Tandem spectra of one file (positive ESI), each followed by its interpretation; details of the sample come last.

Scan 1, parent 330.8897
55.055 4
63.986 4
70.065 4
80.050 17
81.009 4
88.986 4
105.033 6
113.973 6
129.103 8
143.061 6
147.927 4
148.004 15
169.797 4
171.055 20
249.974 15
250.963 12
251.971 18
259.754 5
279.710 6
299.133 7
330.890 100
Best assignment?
Fragments with one fitting formula: 80.050 C5H6N+, 70.065 C4H8N+. Commonly read as 70.065 (proline immonium), though other structures fit. No confident formula. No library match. Retention 2.8 min.

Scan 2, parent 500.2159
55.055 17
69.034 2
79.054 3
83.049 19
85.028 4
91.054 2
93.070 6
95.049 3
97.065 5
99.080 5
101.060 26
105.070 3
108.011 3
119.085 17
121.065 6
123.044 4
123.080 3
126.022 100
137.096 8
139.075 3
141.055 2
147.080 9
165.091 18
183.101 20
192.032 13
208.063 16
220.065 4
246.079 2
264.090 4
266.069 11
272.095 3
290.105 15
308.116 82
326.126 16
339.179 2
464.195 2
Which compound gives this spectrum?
Fragments with one fitting formula: 137.096 C9H13O+, 121.065 C8H9O+, 119.085 C9H11+, 101.060 C5H9O2+, 99.080 C6H11O+, 93.070 C7H9+, 83.049 C5H7O+, 55.055 C4H7+. Ranked ion formulas (unconfirmed): C20H38NO11S+ (100% of fragment height). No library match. Retention 2.9 min.

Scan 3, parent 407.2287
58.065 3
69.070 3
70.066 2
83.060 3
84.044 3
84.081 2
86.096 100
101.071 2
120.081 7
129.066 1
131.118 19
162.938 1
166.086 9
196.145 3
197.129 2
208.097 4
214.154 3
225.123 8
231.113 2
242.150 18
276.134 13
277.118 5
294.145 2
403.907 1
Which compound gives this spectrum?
[M+H]+ of C20H30N4O5; a weak lead is Leu-Gln-Phe, CC(C)CC(N)C(=O)NC(CCC(N)=O)C(=O)NC(Cc1ccccc1)C(=O)O or something close to it. Retention 2.9 min.
Structure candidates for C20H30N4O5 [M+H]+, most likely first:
- Ile-Gln-Phe, CCC(C)C(N)C(=O)NC(CCC(N)=O)C(=O)NC(Cc1ccccc1)C(=O)O: 30%
- Leu-Gln-Phe, CC(C)CC(N)C(=O)NC(CCC(N)=O)C(=O)NC(Cc1ccccc1)C(=O)O: 11%
- none of these: 59%
Peaks:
- 277.118 C14H17N2O4+
- 276.134 C14H18N3O3+
- 242.150 C11H20N3O3+
- 225.123 C11H17N2O3+
- 166.086 C9H12NO2+
- 131.118 C6H15N2O+
- 120.081 C8H10N+
- 86.096 C5H12N+

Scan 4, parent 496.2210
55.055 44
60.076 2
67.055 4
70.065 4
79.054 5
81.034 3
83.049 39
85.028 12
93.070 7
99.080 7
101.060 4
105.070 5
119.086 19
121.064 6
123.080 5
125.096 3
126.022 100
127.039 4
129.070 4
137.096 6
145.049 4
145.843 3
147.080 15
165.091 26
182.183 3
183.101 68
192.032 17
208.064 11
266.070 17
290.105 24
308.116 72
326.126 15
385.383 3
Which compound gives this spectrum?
Fragments with one fitting formula: 137.096 C9H13O+, 123.080 C8H11O+, 121.064 C8H9O+, 119.086 C9H11+, 99.080 C6H11O+, 93.070 C7H9+, 85.028 C4H5O2+, 83.049 C5H7O+, 55.055 C4H7+. Ranked ion formulas (unconfirmed): C21H38NO10S+ (95% of fragment height). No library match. Retention 2.8 min.

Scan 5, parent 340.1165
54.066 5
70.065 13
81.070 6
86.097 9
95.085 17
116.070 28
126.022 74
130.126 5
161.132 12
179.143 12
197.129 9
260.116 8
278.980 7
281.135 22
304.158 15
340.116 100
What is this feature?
Fragments with one fitting formula: 161.132 C12H17+, 116.070 C5H10NO2+, 95.085 C7H11+, 86.097 C5H12N+, 81.070 C6H9+, 70.065 C4H8N+. Commonly read as 70.065 (proline immonium), though other structures fit. No confident formula. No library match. Retention 2.8 min.

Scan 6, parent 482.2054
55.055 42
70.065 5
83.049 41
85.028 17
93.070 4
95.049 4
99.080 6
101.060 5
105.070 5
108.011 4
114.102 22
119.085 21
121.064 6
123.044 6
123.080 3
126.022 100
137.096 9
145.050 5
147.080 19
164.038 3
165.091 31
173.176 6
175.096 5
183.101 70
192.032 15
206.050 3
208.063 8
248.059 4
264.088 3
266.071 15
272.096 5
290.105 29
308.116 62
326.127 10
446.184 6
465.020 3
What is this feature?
Fragments with one fitting formula: 173.176 C8H21N4+, 165.091 C10H13O2+, 145.050 C6H9O4+, 137.096 C9H13O+, 123.044 C7H7O2+, 121.064 C8H9O+, 119.085 C9H11+, 114.102 C5H12N3+, 101.060 C5H9O2+, 99.080 C6H11O+, 85.028 C4H5O2+, 83.049 C5H7O+, 70.065 C4H8N+, 55.055 C4H7+. No confident formula. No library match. Retention 2.9 min.

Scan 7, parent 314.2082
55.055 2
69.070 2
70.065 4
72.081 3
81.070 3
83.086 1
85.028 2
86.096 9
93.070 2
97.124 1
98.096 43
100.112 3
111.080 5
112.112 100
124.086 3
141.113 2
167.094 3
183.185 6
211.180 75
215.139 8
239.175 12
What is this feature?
Precursor loses C2H5NO2 to 239.175. Fragments with one fitting formula: 112.112 C7H14N+, 111.080 C7H11O+, 98.096 C6H12N+, 86.096 C5H12N+. No confident formula. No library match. Retention 2.8 min.

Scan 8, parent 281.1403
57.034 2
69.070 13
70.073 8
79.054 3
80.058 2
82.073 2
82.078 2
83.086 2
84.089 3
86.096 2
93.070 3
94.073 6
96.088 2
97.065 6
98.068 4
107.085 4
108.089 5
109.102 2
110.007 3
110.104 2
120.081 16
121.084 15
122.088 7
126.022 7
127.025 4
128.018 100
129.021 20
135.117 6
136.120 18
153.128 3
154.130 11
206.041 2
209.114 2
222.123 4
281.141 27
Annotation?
Fragments with one fitting formula: 120.081 C8H10N+, 97.065 C6H9O+, 69.070 C5H9+. Commonly read as 120.081 (phenylalanine immonium), though other structures fit. No confident formula. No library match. Retention 2.7 min.

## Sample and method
Source given for the study: environmental samples
Mass spectrometer: Q Exactive
Run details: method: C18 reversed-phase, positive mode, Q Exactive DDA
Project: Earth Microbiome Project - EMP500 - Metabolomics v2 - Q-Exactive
